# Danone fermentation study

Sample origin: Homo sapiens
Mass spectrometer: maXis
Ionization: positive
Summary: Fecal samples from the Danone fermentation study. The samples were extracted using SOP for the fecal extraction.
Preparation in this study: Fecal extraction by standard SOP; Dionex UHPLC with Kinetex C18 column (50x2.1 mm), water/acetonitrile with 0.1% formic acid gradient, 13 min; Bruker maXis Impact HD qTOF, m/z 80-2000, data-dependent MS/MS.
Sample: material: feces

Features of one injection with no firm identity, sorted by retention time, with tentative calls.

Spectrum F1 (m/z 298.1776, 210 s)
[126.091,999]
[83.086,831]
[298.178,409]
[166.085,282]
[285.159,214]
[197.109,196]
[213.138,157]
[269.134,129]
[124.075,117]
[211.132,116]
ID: Best ion formula, uncertain: C17H25NNaO2+. This scan alone may not settle the call.
Chance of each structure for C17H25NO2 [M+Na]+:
Menthyl anthranilate, CC1CCC(C(C)C)C(OC(=O)c2ccccc2N)C1 0.13
not listed 0.87

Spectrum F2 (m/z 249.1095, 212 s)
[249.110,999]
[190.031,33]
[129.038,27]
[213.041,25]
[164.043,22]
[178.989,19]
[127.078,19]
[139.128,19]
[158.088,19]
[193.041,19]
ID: Best ion formula, uncertain: C12H18NaO4+. This scan alone may not settle the call.

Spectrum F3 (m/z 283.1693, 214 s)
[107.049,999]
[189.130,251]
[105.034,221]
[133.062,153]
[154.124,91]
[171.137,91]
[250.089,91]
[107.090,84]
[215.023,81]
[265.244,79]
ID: Peaks explained: 107.049 C7H7O+, 105.034 C7H5O+. Likely formula C19H22O2 ([M+H]+, ion C19H23O2+).

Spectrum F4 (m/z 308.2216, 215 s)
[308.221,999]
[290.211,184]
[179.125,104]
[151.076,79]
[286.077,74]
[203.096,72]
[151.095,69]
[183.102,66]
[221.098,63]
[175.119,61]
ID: Precursor loses H2O to 290.211. Assigned ions: 290.211 C18H28NO2+, 183.102 C10H15O3+, 151.076 C9H11O2+. Composition C18H30NO3+; not identified further.

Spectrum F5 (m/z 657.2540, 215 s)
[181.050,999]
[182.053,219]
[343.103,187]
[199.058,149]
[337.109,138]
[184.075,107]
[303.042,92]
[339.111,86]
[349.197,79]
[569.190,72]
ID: Fragments: 343.103 C15H19O9+, 181.050 C9H9O4+. Best ion formula, uncertain: C34H41O13+.

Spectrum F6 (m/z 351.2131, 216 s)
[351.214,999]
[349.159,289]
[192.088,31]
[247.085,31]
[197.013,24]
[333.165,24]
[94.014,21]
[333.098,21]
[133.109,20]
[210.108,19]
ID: Best ion formula, uncertain: C18H32NaO5+. This scan alone may not settle the call.

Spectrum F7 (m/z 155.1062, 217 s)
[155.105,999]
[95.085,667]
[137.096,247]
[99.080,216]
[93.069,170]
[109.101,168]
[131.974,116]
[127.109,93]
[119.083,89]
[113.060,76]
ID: Precursor loses H2O to 137.096, C3H6 to 113.060, CH2O2 to 109.101, C2H4O2 to 95.085. Likely formula C9H14O2 ([M+H]+, ion C9H15O2+). Likely class: Lactones. This scan alone may not settle the call.
Chance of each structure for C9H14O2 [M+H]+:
5-pent-1-enyloxolan-2-one, CCCC=CC1CCC(=O)O1 0.14
5-(3-methylbut-1-enyl)oxolan-2-one, CC(C)C=CC1CCC(=O)O1 0.03
not listed 0.83

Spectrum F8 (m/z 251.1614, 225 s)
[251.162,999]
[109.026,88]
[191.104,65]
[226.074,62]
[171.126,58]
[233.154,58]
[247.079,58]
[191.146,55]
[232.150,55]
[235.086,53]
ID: Best ion formula, uncertain: C13H24NaO3+. This scan alone may not settle the call.

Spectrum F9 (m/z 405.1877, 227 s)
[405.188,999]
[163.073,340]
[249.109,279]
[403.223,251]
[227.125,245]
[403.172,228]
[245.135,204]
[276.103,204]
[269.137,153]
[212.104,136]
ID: Fragments: 249.109 C12H18NaO4+, 227.125 C10H20NaO4+, 163.073 C8H12NaO2+. Best ion formula, uncertain: C20H30NaO7+.

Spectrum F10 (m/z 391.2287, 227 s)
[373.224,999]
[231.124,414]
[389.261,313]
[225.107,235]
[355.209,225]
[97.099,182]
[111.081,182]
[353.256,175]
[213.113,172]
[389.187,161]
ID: Precursor loses 2 H2O to 355.209. Fragment formulas: 355.209 C20H29F2O3+, 213.113 C8H18FO5+, 111.081 C7H11O+. Best ion formula, uncertain: C20H33F2O5+.

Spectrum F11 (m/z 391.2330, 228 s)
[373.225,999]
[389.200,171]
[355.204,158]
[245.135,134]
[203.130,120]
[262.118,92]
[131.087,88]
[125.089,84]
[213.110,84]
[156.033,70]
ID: Likely formula C20H30N4O4 ([M+H]+, ion C20H31N4O4+). This scan alone may not settle the call.

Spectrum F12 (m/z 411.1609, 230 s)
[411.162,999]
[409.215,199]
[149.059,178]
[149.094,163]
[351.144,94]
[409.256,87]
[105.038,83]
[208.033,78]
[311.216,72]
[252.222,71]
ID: Best ion formula, uncertain: C18H28NaO9+. This scan alone may not settle the call.

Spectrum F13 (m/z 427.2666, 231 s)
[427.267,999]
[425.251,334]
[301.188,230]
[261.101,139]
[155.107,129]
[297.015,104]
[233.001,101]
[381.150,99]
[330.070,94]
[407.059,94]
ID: Unassigned.

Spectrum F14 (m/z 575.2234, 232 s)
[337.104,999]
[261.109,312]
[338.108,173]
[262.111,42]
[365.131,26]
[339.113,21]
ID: Assigned ions: 337.104 C18H18NaO5+, 261.109 C13H18NaO4+. Best ion formula, uncertain: C31H36NaO9+.

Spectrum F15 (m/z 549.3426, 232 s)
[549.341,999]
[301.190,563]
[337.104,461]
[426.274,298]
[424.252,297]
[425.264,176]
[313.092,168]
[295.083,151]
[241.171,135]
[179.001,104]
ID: Likely formula C32H44N4O4 ([M+H]+, ion C32H45N4O4+). Likely class: Tetrapyrroles and derivatives. This scan alone may not settle the call.

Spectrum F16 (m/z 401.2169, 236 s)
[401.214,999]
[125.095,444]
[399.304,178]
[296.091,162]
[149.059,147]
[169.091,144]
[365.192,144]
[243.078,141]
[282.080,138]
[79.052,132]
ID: Best ion formula, uncertain: C20H33O8+. This scan alone may not settle the call.

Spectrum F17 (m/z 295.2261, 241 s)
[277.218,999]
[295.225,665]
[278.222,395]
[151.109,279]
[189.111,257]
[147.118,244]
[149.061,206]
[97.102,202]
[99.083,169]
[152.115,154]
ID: Composition C18H31O3+; not identified further.

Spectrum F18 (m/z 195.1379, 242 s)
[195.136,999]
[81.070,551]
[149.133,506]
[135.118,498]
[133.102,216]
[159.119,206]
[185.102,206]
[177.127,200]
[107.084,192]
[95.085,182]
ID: Precursor loses H2O to 177.127, CH2O2 to 149.133. Assigned ions: 133.102 C10H13+, 81.070 C6H9+. Composition C12H19O2+; not identified further.

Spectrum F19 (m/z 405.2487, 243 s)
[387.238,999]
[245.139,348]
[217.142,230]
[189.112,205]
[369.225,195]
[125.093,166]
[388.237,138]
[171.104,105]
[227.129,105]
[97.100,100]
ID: Precursor loses H2O to 387.238. Best ion formula, uncertain: C20H37O8+. This scan alone may not settle the call.

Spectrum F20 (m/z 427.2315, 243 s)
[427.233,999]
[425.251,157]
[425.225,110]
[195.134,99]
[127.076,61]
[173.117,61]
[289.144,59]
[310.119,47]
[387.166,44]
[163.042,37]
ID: Best ion formula, uncertain: C20H36NaO8+. Another ion of the same compound would help confirm this.

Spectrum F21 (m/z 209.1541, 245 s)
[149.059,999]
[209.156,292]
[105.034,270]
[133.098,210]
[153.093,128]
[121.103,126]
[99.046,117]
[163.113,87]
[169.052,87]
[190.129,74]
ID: Best ion formula, uncertain: C13H21O2+. Much of the strong signal is not assigned to this ion.

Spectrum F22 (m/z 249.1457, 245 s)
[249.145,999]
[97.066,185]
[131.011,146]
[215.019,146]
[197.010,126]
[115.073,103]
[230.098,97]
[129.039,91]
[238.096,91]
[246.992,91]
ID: Likely Methyl dihydrojasmonate, CCCCCC1C(=O)CCC1CC(=O)OC (C13H22O3, [M+Na]+).

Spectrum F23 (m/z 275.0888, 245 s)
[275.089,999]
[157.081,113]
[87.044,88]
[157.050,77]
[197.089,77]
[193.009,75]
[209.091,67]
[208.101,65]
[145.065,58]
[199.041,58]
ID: Composition C13H16NaO5+; not identified further. Another ion of the same compound would help confirm this.

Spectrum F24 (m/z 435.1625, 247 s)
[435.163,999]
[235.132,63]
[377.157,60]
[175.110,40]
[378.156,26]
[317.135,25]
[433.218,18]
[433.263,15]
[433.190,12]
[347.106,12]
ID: Fragment formulas: 377.157 C18H26NaO7+, 235.132 C14H19O3+. Best ion formula, uncertain: C20H28NaO9+.

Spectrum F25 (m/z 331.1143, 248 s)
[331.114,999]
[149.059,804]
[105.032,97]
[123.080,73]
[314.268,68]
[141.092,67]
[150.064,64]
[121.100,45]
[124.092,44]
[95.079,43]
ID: Fragments: 149.059 C9H9O2+, 123.080 C8H11O+, 121.100 C9H13+. Best ion formula, uncertain: C16H20NaO6+.

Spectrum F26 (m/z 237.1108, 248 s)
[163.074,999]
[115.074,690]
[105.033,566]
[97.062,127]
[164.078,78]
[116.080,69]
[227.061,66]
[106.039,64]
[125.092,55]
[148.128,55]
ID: Best ion formula, uncertain: C13H17O4+. This scan alone may not settle the call.

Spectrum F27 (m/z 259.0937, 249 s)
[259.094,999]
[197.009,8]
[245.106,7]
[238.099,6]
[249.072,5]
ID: Best ion formula, uncertain: C13H16NaO4+. This scan alone may not settle the call.

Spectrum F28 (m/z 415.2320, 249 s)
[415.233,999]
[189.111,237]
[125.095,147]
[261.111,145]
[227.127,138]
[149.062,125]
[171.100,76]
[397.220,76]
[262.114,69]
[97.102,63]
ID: Precursor loses H2O to 397.220. Best ion formula, uncertain: C21H35O8+. This scan alone may not settle the call.

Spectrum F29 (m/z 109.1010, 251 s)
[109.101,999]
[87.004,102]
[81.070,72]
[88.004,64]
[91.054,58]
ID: Precursor loses C2H4 to 81.070. Best ion formula, uncertain: C8H13+.

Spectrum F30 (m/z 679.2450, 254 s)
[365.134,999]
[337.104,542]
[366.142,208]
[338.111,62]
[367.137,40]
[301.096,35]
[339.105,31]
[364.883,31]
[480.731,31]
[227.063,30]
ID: Best ion formula, uncertain: C35H35N8O5S+. This scan alone may not settle the call.
Chance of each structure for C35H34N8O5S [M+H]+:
[C-]#[N+]C(=Cc1cc2c(s1)-c1ccc(N(C)CCOC(=O)NCc3ccc(COc4nc(N)nc5nc[nH]c45)cc3)cc1C2(C)C)C(=O)OC 0.20
COC(=O)C(C#N)=Cc1cc2c(s1)-c1ccc(N(C)CCOC(=O)NCc3ccc(COc4nc(N)nc5nc[nH]c45)cc3)cc1C2(C)C 0.11
not listed 0.69

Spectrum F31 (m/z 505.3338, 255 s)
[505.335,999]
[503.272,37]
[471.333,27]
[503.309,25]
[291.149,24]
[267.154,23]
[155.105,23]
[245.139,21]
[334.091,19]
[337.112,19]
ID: Composition C24H50NaO9+; not identified further. Another ion of the same compound would help confirm this.

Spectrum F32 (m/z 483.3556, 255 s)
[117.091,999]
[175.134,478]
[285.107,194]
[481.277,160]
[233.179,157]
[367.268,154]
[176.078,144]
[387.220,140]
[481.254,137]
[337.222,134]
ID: Composition C24H51O9+; not identified further. This scan alone may not settle the call.

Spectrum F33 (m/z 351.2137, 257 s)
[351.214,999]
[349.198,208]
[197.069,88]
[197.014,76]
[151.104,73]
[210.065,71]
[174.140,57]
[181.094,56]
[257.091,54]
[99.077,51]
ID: Best ion formula, uncertain: C18H32NaO5+. Another ion of the same compound would help confirm this.

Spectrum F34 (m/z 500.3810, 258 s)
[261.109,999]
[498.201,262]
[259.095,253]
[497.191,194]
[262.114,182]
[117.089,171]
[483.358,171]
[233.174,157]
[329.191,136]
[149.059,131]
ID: Best ion formula, uncertain: C24H54NO9+. This scan alone may not settle the call. Much of the strong signal is not assigned to this ion.
